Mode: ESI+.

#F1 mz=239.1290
STRONG: 105.034 [C7H5O+ (loss of C6H14O3)],163.076 [C10H11O2+ (loss of C3H8O2)]
WEAK: 101.010,117.091 [C6H13O2+ (loss of C7H6O2)],127.013,129.077,147.119,159.013,164.080,165.056 [C9H9O3+ (loss of C4H10O)],167.080,167.111,176.168,181.122 [C11H17O2+ (loss of C2H2O2)],185.061,197.014,197.048,223.173
Call: Likely formula C13H18O4 ([M+H]+, ion C13H19O4+). Class: Benzene and substituted derivatives. A better scan would help confirm this. (p = 0.91). tR 4.6 min.
Candidates for C13H18O4 [M+H]+, with the chance of each: 1-(2-hydroxypropoxy)propan-2-yl benzoate, CC(O)COCC(C)OC(=O)c1ccccc1 0.17 | 1-(1-hydroxypropan-2-yloxy)propan-2-yl benzoate, CC(CO)OCC(C)OC(=O)c1ccccc1 0.08 | 2-(2-hydroxypropoxy)propyl benzoate, CC(O)COC(C)COC(=O)c1ccccc1 0.08 | 3-(3-hydroxypropoxy)propyl benzoate, O=C(OCCCOCCCO)c1ccccc1 0.05 | 2-(1-hydroxypropan-2-yloxy)propyl benzoate, CC(CO)OC(C)COC(=O)c1ccccc1 0.04 | none of these 0.58

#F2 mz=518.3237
STRONG: 104.107 [C5H14NO+],459.250 [C21H41NaO7P+ (loss of C3H9N)],518.327 [C24H50NNaO7P+ precursor]
WEAK: 86.096 [C5H12N+],105.109,118.923,136.934,146.981,149.060 [C9H9O2+],162.947,180.960,216.975,313.272,460.255,478.331 [C24H49NO6P+ (loss of HNaO)],485.783,515.314,515.812
Call: A weak lead: LPC 16:0, C24H50NO7P, [M+Na]+. (p = 0.65). tR 5.2 min.

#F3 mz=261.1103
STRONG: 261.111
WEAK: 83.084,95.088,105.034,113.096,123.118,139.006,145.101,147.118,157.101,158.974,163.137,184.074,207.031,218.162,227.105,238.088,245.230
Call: Low-mass fragments fit 157.101 C12H13+, 145.101 C11H13+, 123.118 C9H15+. tR 4.8 min.

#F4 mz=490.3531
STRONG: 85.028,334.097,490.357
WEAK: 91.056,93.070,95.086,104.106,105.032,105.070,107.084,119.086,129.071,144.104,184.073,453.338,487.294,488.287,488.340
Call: Low-mass fragments fit 129.071 C10H9+, 119.086 C9H11+, 105.070 C8H9+, 95.086 C7H11+, 93.070 C7H9+, 85.028 C4H5O2+. tR 4.8 min.

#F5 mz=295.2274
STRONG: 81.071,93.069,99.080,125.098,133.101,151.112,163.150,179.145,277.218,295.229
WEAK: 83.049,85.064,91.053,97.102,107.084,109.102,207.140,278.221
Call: Ion formula C18H31O3+; adduct and structure open. tR 4.6 min.

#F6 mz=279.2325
STRONG: 81.070 [C6H9+ (loss of C12H22O2)],95.085 [C7H11+ (loss of C11H20O2)],109.099,123.115,137.134,173.133,279.233 [C18H31O2+ precursor]
WEAK: 82.071,93.070 [C7H9+ (loss of C11H22O2)],96.088,119.086 [C9H11+ (loss of C9H20O2)],135.118 [C10H15+ (loss of C8H16O2)],138.137,191.146,195.141,209.158,223.172,243.211 [C18H27+ (loss of 2 H2O)]
Call: Ion formula C18H31O2+; adduct and structure open. A better scan would help confirm this. (p = 0.98). tR 5.2 min.

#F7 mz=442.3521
STRONG: 85.028 [C4H5O2+],442.353
WEAK: 79.056,93.069,95.084,105.066,123.118,149.062,162.102,207.177,211.042,215.023,244.203,252.141,261.258 [C19H33+ (loss of C6H15NO5)],349.182,395.721,440.350
Call: Ion formula probably C25H48NO5+. A better scan would help confirm this. (p = 0.75). tR 4.9 min.

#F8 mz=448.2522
STRONG: 79.054 [C6H7+],81.069 [C6H9+],91.053,95.085 [C7H11+],116.069,117.069 [C9H9+],122.027 [C3H8NO2S+],132.011 [C4H6NO2S+],143.085 [C11H11+],145.101 [C11H13+],157.105 [C9H17S+],159.117 [C12H15+],185.135,192.032 [C6H10NO4S+],388.231 [C23H34NO2S+ (loss of C2H4O2)],402.248 [C24H36NO2S+ (loss of CH2O2)],445.372,448.250 [C25H38NO4S+ precursor]
Call: Ion formula probably C25H38NO4S+. (p = 0.72). tR 4.5 min.

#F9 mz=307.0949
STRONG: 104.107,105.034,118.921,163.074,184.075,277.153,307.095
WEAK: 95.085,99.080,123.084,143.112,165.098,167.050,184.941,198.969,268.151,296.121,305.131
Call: Low-mass fragments fit 104.107 C5H14NO+, 99.080 C6H11O+, 95.085 C7H11+. Possible markers: 104.107 (choline). tR 5.1 min.

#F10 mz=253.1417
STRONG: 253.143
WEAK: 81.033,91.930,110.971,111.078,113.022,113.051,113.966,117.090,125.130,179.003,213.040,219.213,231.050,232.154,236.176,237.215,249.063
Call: Ion formula probably C12H22NaO4+. A better scan would help confirm this. tR 4.9 min.

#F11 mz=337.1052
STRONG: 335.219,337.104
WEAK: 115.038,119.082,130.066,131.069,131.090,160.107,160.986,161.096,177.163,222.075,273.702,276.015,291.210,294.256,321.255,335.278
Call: Ion formula probably C18H18NaO5+. A better scan would help confirm this. tR 4.6 min.

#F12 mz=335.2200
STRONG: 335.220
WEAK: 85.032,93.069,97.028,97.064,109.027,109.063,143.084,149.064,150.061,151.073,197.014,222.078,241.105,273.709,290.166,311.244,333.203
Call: Ion formula probably C18H32NaO4+. tR 4.6 min.

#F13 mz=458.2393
STRONG: 458.241 [C22H36NO9+ precursor]
WEAK: 81.070 [C6H9+],83.085 [C6H11+],84.082 [C5H10N+],85.028 [C4H5O2+],93.069,97.011,102.967,104.983 [C2HO5+],119.086 [C9H11+],130.087 [C6H12NO2+],137.042,144.104,147.117 [C11H15+],151.054 [C12H7+],185.047 [C11H7NO2+•],255.122 [C13H19O5+],285.247 [C20H31N+•]
Call: Ion formula probably C22H36NO9+. (p = 0.53). tR 4.6 min.

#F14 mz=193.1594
STRONG: 81.068,93.070 [C7H9+ (loss of C6H12O)],95.085 [C7H11+ (loss of C6H10O)],99.080 [C6H11O+ (loss of C7H10)],107.085 [C8H11+ (loss of C5H10O)],109.062,109.101 [C8H13+ (loss of C5H8O)],119.084,135.119,175.150,193.160 [C13H21O+ precursor]
WEAK: 85.065 [C5H9O+ (loss of C8H12)],95.048,111.080 [C7H11O+ (loss of C6H10)],111.116 [C8H15+ (loss of C5H6O)],125.097 [C8H13O+ (loss of C5H8)],137.096 [C9H13O+ (loss of C4H8)],151.148 [C11H19+ (loss of C2H2O)]
Call: Ion formula C13H21O+; adduct and structure open. (p = 0.99). tR 5.1 min.
Candidates for C13H20O [M+H]+, with the chance of each: Ionone, CC(=O)C=CC1C(C)=CCCC1(C)C 0.25 | beta-ionone, CC(=O)C=CC1=C(C)CCCC1(C)C 0.13 | pseudoionone, CC(=O)C=CC=C(C)CCC=C(C)C 0.12 | Myrac aldehyde, CC(C)=CCCC1=CCC(C=O)CC1 0.05 | none of these 0.45

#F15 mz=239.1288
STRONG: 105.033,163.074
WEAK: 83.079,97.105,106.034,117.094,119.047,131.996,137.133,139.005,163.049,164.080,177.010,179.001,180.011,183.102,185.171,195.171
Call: Ion formula C13H19O4+; adduct and structure open. A better scan would help confirm this. tR 5.2 min.

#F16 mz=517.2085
STRONG: 149.060 [C9H9O2+]
WEAK: 105.034 [C7H5O+],113.059,150.064,151.066,193.087 [C11H13O3+],194.092,233.084,351.145
Call: Likely formula C27H32O10 ([M+H]+, ion C27H33O10+). (p = 0.70). tR 5.1 min.
Candidates for C27H32O10 [M+H]+, with the chance of each: O=C(CCCC(=O)OCCOCCOC(=O)c1ccccc1)OCCOCCOC(=O)c1ccccc1 (in silico) 0.15 | CC(C)(C(=O)OCCOCCOC(=O)c1ccccc1)C(=O)OCCOCCOC(=O)c1ccccc1 (in silico) 0.03 | none of these 0.82

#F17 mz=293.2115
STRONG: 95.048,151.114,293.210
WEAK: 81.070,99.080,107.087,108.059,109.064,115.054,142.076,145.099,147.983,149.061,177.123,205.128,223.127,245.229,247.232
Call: Ion formula probably C18H29O3+. tR 4.9 min.

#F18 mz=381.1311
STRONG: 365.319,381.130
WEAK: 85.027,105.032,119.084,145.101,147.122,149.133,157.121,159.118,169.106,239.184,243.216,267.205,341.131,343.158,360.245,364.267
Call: Ion formula probably C20H22NaO6+. tR 4.8 min.

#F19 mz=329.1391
STRONG: 105.033 [C7H5O+],119.049 [C8H7O+],149.060 [C9H9O2+ (loss of C10H12O3)],163.076 [C10H11O2+ (loss of C9H10O3)]
WEAK: 91.054,120.053,150.063,164.081
Call: [M+H]+ of C19H20O5; best candidate, uncertain: 2-(2-benzoyloxyethoxy)ethyl 4-methylbenzoate, Cc1ccc(C(=O)OCCOCCOC(=O)c2ccccc2)cc1. Class: Benzene and substituted derivatives. (p = 0.62). tR 5.0 min.
Candidates for C19H20O5 [M+H]+, with the chance of each: 2-(2-benzoyloxyethoxy)ethyl 4-methylbenzoate, Cc1ccc(C(=O)OCCOCCOC(=O)c2ccccc2)cc1 0.62 | none of these 0.38

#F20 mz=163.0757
STRONG: 105.032,119.049 [C8H7O+ (loss of C2H4O)],163.076 [C10H11O2+ precursor]
WEAK: 79.018 [C5H3O+ (loss of C5H8O)],91.052,100.942,106.039,109.069,110.072,116.961,119.086 [C9H11+ (loss of CO2)],120.053,139.032,146.992,150.051
Call: Ion formula C10H11O2+; adduct and structure open. A better scan would help confirm this. (p = 0.98). tR 5.0 min.
Candidates for C10H10O2 [M+H]+, with the chance of each: Benzoylacetone, CC(=O)CC(=O)c1ccccc1 0.13 | none of these 0.87

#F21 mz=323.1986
STRONG: 137.001 [C3H6O4P+ (loss of C12H26O)],155.010 [C3H8O5P+ (loss of C12H24)]
WEAK: 109.005 [C2H6O3P+],112.994,138.004,143.107,193.062 [C7H14O4P+ (loss of C8H18O)],211.074,267.139,323.200 [C15H32O5P+ precursor]
Call: Likely formula C15H31O5P ([M+H]+, ion C15H32O5P+). A better scan would help confirm this. (p = 0.74). tR 5.1 min.

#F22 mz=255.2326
STRONG: 81.069,83.085 [C6H11+ (loss of C10H20O2)],85.100,93.069 [C7H9+ (loss of C9H22O2)],95.085 [C7H11+ (loss of C9H20O2)],97.064,97.101 [C7H13+ (loss of C9H18O2)],107.086 [C8H11+ (loss of C8H20O2)],111.117 [C8H15+ (loss of C8H16O2)],121.101 [C9H13+ (loss of C7H18O2)],123.117 [C9H15+ (loss of C7H16O2)],125.096 [C8H13O+ (loss of C8H18O)],135.117 [C10H15+ (loss of C6H16O2)],139.114,149.132,163.149,219.212,237.223
Call: Ion formula C16H31O2+; adduct and structure open. (p = 1.00). tR 5.1 min.

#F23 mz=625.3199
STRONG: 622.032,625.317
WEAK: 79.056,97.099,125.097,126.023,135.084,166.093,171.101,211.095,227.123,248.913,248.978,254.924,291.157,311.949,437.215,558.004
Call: Ion formula probably C30H50NaO12+. A better scan would help confirm this. tR 4.5 min.

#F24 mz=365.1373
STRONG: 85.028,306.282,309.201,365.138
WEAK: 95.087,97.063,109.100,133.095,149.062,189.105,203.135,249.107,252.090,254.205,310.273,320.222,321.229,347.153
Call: Ion formula probably C20H22NaO5+. A better scan would help confirm this. tR 4.5 min.

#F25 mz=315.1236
STRONG: 105.033 [C7H5O+ benzoyl],149.060 [C9H9O2+ (*CCOC(=O)c1ccccc1)]
WEAK: 77.040,91.053,150.063,184.078,277.158,313.233
Call: Likely Diethylene glycol dibenzoate, O=C(OCCOCCOC(=O)c1ccccc1)c1ccccc1 (C18H18O5, [M+H]+). A better scan would help confirm this. (p = 0.87). tR 5.2 min.
Candidates for C18H18O5 [M+H]+, with the chance of each: Diethylene glycol dibenzoate, O=C(OCCOCCOC(=O)c1ccccc1)c1ccccc1 0.87 | none of these 0.13

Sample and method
Organism or sample type: Homo sapiens
Instrument: maXis
Clinical group: rotavirus vaccine non-responder
Material: stool
Extract: ethanol extraction
Recent antibiotic use: <6 months
Project: CMI - UVA Fecal Metabolomics 10.11.2018
Tags: CMI, GNPS, Fecal, Metabolomics
